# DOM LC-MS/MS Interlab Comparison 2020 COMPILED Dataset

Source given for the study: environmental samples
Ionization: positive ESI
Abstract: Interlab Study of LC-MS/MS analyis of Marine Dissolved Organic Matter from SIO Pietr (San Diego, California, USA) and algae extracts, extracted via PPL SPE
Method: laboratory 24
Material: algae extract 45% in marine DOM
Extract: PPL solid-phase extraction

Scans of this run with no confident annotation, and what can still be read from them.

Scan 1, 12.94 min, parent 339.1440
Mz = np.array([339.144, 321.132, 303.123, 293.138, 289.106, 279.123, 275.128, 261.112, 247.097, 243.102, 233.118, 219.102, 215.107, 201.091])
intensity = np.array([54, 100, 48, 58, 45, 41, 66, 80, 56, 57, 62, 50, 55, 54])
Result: Likely formula C17H22O7 ([M+H]+, ion C17H23O7+).
Fragment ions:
- 201.091 C13H13O2+
- 215.107 C14H15O2+
- 219.102 C13H15O3+
- 233.118 C14H17O3+
- 243.102 C15H15O3+ (loss of C2H8O4)
- 247.097 C14H15O4+ (loss of C3H8O3)
- 261.112 C15H17O4+ (loss of C2H6O3)
- 275.128 C16H19O4+ (loss of CH2O2 + H2O)
- 279.123 C15H19O5+ (loss of C2H4O2)
- 303.123 C17H19O5+ (loss of 2 H2O)
- 339.144 precursor

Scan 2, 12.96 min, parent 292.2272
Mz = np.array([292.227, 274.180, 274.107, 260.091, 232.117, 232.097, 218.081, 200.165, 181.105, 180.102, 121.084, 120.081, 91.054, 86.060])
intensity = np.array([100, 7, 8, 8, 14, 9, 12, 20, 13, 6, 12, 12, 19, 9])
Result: Likely formula C18H29NO2 ([M+H]+, ion C18H30NO2+).

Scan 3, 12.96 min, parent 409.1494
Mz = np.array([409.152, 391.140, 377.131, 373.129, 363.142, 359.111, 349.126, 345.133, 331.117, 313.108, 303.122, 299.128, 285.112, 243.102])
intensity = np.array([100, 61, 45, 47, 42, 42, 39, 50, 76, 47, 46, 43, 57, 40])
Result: Likely formula C20H24O9 ([M+H]+, ion C20H25O9+).
Fragment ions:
- 243.102 C15H15O3+
- 285.112 C17H17O4+
- 299.128 C18H19O4+
- 303.122 C17H19O5+
- 313.108 C18H17O5+ (loss of C2H8O4)
- 345.133 C19H21O6+ (loss of CH2O2 + H2O)
- 373.129 C20H21O7+ (loss of 2 H2O)
- 391.140 C20H23O8+ (loss of H2O)
- 409.152 precursor

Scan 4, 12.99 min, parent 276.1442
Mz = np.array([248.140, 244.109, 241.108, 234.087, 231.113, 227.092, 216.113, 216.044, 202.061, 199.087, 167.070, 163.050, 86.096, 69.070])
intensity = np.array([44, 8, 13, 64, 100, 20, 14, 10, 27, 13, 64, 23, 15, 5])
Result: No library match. No formula scored well. Losses from the precursor: H2O + NH3 to 241.108. By mass alone: 86.096 C5H12N+, 69.070 C5H9+.

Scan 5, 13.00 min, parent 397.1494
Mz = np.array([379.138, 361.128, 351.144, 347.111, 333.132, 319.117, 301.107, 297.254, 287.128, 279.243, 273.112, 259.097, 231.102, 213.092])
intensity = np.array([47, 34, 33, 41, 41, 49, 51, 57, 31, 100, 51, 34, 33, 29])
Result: Likely formula C19H24O9 ([M+H]+, ion C19H25O9+).
Fragment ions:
- 213.092 C14H13O2+
- 231.102 C14H15O3+
- 259.097 C15H15O4+
- 273.112 C16H17O4+
- 287.128 C17H19O4+
- 301.107 C17H17O5+ (loss of C2H8O4)
- 351.144 C18H23O7+ (loss of CH2O2)
- 361.128 C19H21O7+ (loss of 2 H2O)

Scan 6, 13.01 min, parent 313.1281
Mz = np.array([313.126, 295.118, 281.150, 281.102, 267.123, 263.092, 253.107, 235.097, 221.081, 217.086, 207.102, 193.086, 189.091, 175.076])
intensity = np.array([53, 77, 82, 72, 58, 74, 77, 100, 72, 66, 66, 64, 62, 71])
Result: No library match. No formula scored well. Losses from the precursor: H2O to 295.118, CH4O to 281.102, CH2O2 to 267.123, C2H4O2 to 253.107.

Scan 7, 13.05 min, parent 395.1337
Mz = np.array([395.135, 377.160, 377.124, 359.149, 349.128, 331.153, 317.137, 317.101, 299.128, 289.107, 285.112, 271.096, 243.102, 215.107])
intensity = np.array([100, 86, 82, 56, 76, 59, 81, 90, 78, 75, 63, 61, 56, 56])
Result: Likely formula C19H22O9 ([M+H]+, ion C19H23O9+).
Fragment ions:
- 215.107 C14H15O2+
- 243.102 C15H15O3+
- 271.096 C16H15O4+
- 285.112 C17H17O4+
- 289.107 C16H17O5+
- 299.128 C18H19O4+ (loss of CH4O5)
- 317.101 C17H17O6+ (loss of C2H6O3)
- 349.128 C18H21O7+ (loss of CH2O2)
- 377.124 C19H21O8+ (loss of H2O)
- 395.135 precursor

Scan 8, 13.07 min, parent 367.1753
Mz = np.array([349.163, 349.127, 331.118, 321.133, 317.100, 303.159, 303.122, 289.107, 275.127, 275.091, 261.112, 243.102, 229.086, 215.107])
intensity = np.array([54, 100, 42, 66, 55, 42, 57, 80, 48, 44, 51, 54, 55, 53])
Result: Likely formula C19H26O7 ([M+H]+, ion C19H27O7+).
Fragment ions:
- 215.107 C14H15O2+
- 261.112 C15H17O4+
- 275.127 C16H19O4+ (loss of C3H8O3)
- 289.107 C16H17O5+ (loss of C3H10O2)
- 303.122 C17H19O5+ (loss of C2H8O2)
- 303.159 C18H23O4+ (loss of CH2O2 + H2O)
- 321.133 C17H21O6+ (loss of C2H6O)

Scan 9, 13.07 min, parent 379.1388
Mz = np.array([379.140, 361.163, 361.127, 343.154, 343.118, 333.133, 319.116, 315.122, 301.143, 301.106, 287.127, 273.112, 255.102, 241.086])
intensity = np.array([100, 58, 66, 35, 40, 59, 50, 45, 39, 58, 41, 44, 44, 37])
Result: Ion formula C19H23O8+; adduct and structure open.
Fragment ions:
- 241.086 C15H13O3+
- 255.102 C16H15O3+
- 273.112 C16H17O4+
- 287.127 C17H19O4+ (loss of C2H4O4)
- 333.133 C18H21O6+ (loss of CH2O2)
- 343.118 C19H19O6+ (loss of 2 H2O)
- 379.140 precursor

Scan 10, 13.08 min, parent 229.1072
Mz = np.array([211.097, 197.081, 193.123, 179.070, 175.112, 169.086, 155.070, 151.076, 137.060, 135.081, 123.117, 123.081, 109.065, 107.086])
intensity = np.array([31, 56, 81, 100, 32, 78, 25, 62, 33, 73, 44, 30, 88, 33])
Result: Likely formula C11H16O5 ([M+H]+, ion C11H17O5+).
Fragment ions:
- 107.086 C8H11+
- 109.065 C7H9O+
- 123.081 C8H11O+
- 123.117 C9H15+
- 135.081 C9H11O+ (loss of C2H6O4)
- 137.060 C8H9O2+ (loss of C3H8O3)
- 151.076 C9H11O2+ (loss of C2H6O3)
- 155.070 C8H11O3+ (loss of C3H6O2)
- 169.086 C9H13O3+ (loss of C2H4O2)
- 179.070 C10H11O3+ (loss of CH6O2)
- 197.081 C10H13O4+ (loss of CH4O)
- 211.097 C11H15O4+ (loss of H2O)

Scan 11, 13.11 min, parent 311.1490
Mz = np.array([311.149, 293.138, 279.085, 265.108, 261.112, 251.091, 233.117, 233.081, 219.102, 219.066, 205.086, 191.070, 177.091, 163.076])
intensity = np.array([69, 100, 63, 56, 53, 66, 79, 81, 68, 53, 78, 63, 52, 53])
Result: Likely formula C16H22O6 ([M+H]+, ion C16H23O6+).
Fragment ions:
- 163.076 C10H11O2+
- 177.091 C11H13O2+
- 191.070 C11H11O3+
- 205.086 C12H13O3+
- 219.102 C13H15O3+ (loss of C3H8O3)
- 233.081 C13H13O4+ (loss of C3H10O2)
- 233.117 C14H17O3+ (loss of C2H6O3)
- 251.091 C13H15O5+ (loss of C3H8O)
- 261.112 C15H17O4+ (loss of CH6O2)
- 265.108 C14H17O5+ (loss of C2H6O)
- 311.149 precursor

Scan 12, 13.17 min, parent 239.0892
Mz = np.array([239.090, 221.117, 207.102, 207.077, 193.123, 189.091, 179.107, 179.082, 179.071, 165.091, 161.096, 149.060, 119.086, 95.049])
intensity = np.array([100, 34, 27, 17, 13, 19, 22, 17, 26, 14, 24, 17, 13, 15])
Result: Ion formula C10H16NaO5+; adduct and structure open. Another ion of the same compound would help confirm this.

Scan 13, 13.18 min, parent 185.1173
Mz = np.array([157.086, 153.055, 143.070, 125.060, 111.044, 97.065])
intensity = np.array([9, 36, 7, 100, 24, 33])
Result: Likely formula C10H16O3 ([M+H]+, ion C10H17O3+).
Fragment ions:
- 97.065 C6H9O+ (loss of C4H8O2)
- 111.044 C6H7O2+ (loss of C4H10O)
- 125.060 C7H9O2+ (loss of C3H8O)
- 143.070 C7H11O3+ (loss of C3H6)
- 157.086 C8H13O3+ (loss of C2H4)

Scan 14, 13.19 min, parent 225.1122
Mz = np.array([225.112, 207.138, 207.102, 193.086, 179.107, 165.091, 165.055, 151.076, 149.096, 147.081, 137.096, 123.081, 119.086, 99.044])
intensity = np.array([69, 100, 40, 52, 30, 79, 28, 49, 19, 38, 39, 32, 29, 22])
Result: Likely formula C12H16O4 ([M+H]+, ion C12H17O4+).
Fragment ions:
- 99.044 C5H7O2+
- 119.086 C9H11+
- 123.081 C8H11O+
- 137.096 C9H13O+ (loss of C3H4O3)
- 147.081 C10H11O+ (loss of C2H6O3)
- 149.096 C10H13O+ (loss of C2H4O3)
- 151.076 C9H11O2+ (loss of C3H6O2)
- 165.055 C9H9O3+ (loss of C3H8O)
- 165.091 C10H13O2+ (loss of C2H4O2)
- 179.107 C11H15O2+ (loss of CH2O2)
- 193.086 C11H13O3+ (loss of CH4O)
- 207.102 C12H15O3+ (loss of H2O)
- 225.112 precursor

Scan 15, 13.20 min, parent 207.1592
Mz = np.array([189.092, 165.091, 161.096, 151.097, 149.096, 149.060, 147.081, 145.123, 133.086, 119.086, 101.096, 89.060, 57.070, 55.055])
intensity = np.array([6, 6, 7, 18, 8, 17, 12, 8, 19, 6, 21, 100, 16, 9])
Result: Tentatively Triethylene glycol monobutyl ether, CCCCOCCOCCOCCO (C10H22O4, [M+H]+). Class: Organooxygen compounds.
Candidates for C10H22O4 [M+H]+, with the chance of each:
- Triethylene glycol monobutyl ether, CCCCOCCOCCOCCO (0.63)
- something else (0.37)
Fragment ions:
- 55.055 C4H7+
- 57.070 C4H9+
- 89.060 C4H9O2+
- 101.096 C6H13O+
- 119.086 C9H11+ (loss of CH12O4)
- 133.086 C6H13O3+ (loss of C4H10O)
- 145.123 C8H17O2+ (loss of C2H6O2)
- 151.097 C6H15O4+ (loss of C4H8)
